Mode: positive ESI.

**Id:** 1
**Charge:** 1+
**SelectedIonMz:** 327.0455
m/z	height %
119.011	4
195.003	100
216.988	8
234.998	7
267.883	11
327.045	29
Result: Best ion formula, uncertain: C8H17NaO10P+. tR 0.7 min.
Fragment ions: 327.045: C8H17NaO10P+ precursor; 234.998: C5H9NaO7P+ (loss of C3H8O3); 195.003: C3H9NaO6P+ (loss of C5H8O4)

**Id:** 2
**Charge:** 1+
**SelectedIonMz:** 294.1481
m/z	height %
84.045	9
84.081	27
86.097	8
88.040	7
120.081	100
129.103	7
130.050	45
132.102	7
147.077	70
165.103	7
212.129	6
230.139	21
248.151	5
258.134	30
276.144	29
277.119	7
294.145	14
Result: Ion C14H20N3O4+, likely [M+H]+ of C14H19N3O4; structure open. tR 0.9 min.
Fragment ions: 294.145: C14H20N3O4+ precursor; 277.119: C14H17N2O4+ (loss of NH3); 212.129: C11H18NO3+ (loss of C3H2N2O); 165.103: C9H13N2O+ (loss of C5H7NO3); 147.077: C5H11N2O3+ (loss of C9H9NO); 132.102: C6H14NO2+ (loss of C8H6N2O2); 130.050: C5H8NO3+ (loss of C9H12N2O); 129.103: C6H13N2O+ (loss of C8H7NO3); 120.081: C8H10N+ (loss of C6H10N2O4); 88.040: C3H6NO2+; 86.097: C5H12N+; 84.081: C5H10N+; 84.045: C4H6NO+

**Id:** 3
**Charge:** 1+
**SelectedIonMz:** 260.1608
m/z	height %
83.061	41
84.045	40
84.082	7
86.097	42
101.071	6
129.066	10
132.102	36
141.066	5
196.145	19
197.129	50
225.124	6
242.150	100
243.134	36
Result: Ion C11H22N3O4+, likely [M+H]+ of C11H21N3O4; structure open. tR 1.0 min.
Candidates for C11H21N3O4 [M+H]+, with the chance of each: Gln-Ile, CCC(C)C(NC(=O)C(N)CCC(N)=O)C(=O)O (10%); Gln-Leu, CC(C)CC(NC(=O)C(N)CCC(N)=O)C(=O)O (6%); not listed (84%)
Fragment ions: 243.134: C11H19N2O4+ (loss of NH3); 225.124: C11H17N2O3+ (loss of H2O + NH3); 197.129: C10H17N2O2+ (loss of CH5NO2); 196.145: C10H18N3O+ (loss of CH2O2 + H2O); 141.066: C6H9N2O2+ (loss of C5H13NO2); 132.102: C6H14NO2+ (loss of C5H8N2O2); 129.066: C5H9N2O2+ (loss of C6H13NO2); 101.071: C4H9N2O+ (loss of C7H13NO3); 86.097: C5H12N+ (loss of C6H10N2O4); 84.082: C5H10N+ (loss of C6H12N2O4); 84.045: C4H6NO+ (loss of C7H16N2O3); 83.061: C4H7N2+ (loss of C7H15NO4)

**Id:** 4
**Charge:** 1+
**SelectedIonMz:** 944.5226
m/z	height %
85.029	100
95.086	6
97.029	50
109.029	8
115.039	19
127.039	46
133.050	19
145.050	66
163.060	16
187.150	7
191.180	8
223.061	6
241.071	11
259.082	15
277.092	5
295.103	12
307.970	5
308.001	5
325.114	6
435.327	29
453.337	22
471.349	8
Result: [M+NH4]+ of C47H74O18; a weak lead is CC1(C)CC2C3=CCC4C5(C)CCC(OC6OC(COC7OCC(O)C(O)C7OC7OC(CO)C(O)C(O)C7O)C(O)C(O)C6O)C(C)(C)C5CCC4(C)C3(C)CC(O)C23CC1OC3=O or something close to it. Class: Prenol lipids. tR 4.1 min.
Fragment ions: 471.349: C30H47O4+; 435.327: C30H43O2+; 325.114: C12H21O10+; 295.103: C11H19O9+; 259.082: C11H15O7+; 241.071: C11H13O6+; 223.061: C11H11O5+; 191.180: C14H23+; 187.150: C14H19+; 163.060: C6H11O5+; 145.050: C6H9O4+; 133.050: C5H9O4+; 127.039: C6H7O3+; 115.039: C5H7O3+; 109.029: C6H5O2+; 97.029: C5H5O2+; 95.086: C7H11+; 85.029: C4H5O2+

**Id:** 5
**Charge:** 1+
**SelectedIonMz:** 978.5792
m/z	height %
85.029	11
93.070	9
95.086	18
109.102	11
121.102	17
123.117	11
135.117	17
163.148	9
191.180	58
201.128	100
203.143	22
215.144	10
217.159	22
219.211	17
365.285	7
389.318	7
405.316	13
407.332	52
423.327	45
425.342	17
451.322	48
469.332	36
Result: Fragments with one fitting formula: 135.117 C10H15+, 123.117 C9H15+, 121.102 C9H13+, 109.102 C8H13+, 95.086 C7H11+, 93.070 C7H9+, 85.029 C4H5O2+. No confident formula. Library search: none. tR 4.1 min.

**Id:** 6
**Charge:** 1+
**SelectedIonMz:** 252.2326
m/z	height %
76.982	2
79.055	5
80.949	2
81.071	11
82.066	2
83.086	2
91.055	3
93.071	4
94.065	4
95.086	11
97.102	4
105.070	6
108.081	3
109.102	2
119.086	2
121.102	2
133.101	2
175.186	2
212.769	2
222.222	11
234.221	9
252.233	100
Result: A weak lead: SPB 16:2;O2, C16H31NO2, [M+H-H2O]+. tR 4.3 min.
Fragment ions: 252.233: C16H30NO+ precursor; 222.222: C15H28N+ (loss of CH2O); 133.101: C10H13+ (loss of C6H17NO); 121.102: C9H13+ (loss of C7H17NO); 119.086: C9H11+ (loss of C7H19NO); 109.102: C8H13+ (loss of C8H17NO); 108.081: C7H10N+ (loss of C9H20O); 105.070: C8H9+ (loss of C8H21NO); 97.102: C7H13+ (loss of C9H17NO); 95.086: C7H11+ (loss of C9H19NO); 94.065: C6H8N+ (loss of C10H22O); 93.071: C7H9+ (loss of C9H21NO); 91.055: C7H7+ (loss of C9H23NO); 83.086: C6H11+ (loss of C10H19NO); 82.066: C5H8N+ (loss of C11H22O); 81.071: C6H9+ (loss of C10H21NO); 79.055: C6H7+ (loss of C10H23NO)

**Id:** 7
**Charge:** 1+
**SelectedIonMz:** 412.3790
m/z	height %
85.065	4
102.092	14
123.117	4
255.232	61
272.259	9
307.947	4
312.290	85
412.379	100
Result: Ion C25H50NO3+, likely [M+H]+ of C25H49NO3; structure open. tR 5.0 min.

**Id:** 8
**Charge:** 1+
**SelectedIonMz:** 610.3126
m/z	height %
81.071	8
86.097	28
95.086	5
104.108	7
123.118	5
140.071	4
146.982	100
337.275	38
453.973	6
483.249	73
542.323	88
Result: Fragments with one fitting formula: 104.108 C5H14NO+, 95.086 C7H11+, 86.097 C5H12N+, 81.071 C6H9+. Tentative formulas, best first: C29H50NNaO9P+ (score 0.42, explains 80%). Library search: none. tR 5.4 min.

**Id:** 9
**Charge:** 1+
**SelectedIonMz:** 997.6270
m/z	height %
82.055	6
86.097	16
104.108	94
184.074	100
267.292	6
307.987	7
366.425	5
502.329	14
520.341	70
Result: Fragments with one fitting formula: 104.108 C5H14NO+, 86.097 C5H12N+. No confident formula. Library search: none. tR 5.5 min.

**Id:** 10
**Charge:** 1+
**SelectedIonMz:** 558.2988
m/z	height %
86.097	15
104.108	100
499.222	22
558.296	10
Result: A weak lead: LPC 18:2, C26H50NO7P, [M+K]+. tR 5.5 min.
Fragment ions: 558.296: C26H50KNO7P+ precursor; 104.108: C5H14NO+; 86.097: C5H12N+

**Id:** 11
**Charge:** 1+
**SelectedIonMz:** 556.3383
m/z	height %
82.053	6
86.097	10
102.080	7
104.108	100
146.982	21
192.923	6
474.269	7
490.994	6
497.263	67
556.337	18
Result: A weak lead: LPC 19:2, C27H52NO7P, [M+Na]+. This ion alone may not settle the call. tR 5.8 min.
Fragment ions: 556.337: C27H52NNaO7P+ precursor; 146.982: C2H5NaO4P+; 104.108: C5H14NO+; 86.097: C5H12N+

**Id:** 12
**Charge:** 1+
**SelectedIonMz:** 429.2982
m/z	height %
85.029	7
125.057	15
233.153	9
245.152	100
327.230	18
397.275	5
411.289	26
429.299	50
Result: Best ion formula, uncertain: C25H42NaO4+. tR 5.9 min.
Fragment ions: 429.299: C25H42NaO4+ precursor; 411.289: C25H40NaO3+ (loss of H2O); 397.275: C24H38NaO3+ (loss of CH4O); 327.230: C20H32NaO2+ (loss of C5H10O2); 245.152: C14H22NaO2+ (loss of C11H20O2); 233.153: C13H22NaO2+ (loss of C12H20O2); 125.057: C5H10NaO2+; 85.029: C4H5O2+

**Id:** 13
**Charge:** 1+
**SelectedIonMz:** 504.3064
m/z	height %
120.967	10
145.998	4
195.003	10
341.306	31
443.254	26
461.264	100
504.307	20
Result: Ion formula C23H48NNaO7P+; adduct and structure open. tR 6.6 min.

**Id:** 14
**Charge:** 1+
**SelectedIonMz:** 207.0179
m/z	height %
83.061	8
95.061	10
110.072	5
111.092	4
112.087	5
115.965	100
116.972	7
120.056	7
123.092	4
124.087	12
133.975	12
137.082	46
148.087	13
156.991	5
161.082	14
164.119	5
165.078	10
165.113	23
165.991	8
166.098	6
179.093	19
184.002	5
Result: Fragments with one fitting formula: 95.061 C5H7N2+, 83.061 C4H7N2+. No confident formula. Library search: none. tR 12.7 min.

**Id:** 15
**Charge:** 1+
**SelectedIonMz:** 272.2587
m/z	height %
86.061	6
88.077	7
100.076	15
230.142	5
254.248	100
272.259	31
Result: Ion C16H34NO2+, likely [M+H]+ of C16H33NO2; structure open. tR 13.2 min.
Candidates for C16H33NO2 [M+H]+, with the chance of each: CCCCCCCCCCCCN1CCOC(O)C1 (in silico) (11%); not listed (89%)
Fragment ions: 272.259: C16H34NO2+ precursor; 254.248: C16H32NO+ (loss of H2O); 100.076: C5H10NO+ (loss of C11H24O); 88.077: C4H10NO+ (loss of C12H24O); 86.061: C4H8NO+ (loss of C12H26O)

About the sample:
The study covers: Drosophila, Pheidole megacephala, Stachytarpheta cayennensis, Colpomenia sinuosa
Instrument: Q Exactive
Preparation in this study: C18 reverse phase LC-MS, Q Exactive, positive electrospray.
Run details: material: insect; method: C18 reverse phase, positive mode, Q Exactive; extract: methanol-water (4:1); latitude and longitude as deposited: 21.63 N, 158.04 W
Dataset: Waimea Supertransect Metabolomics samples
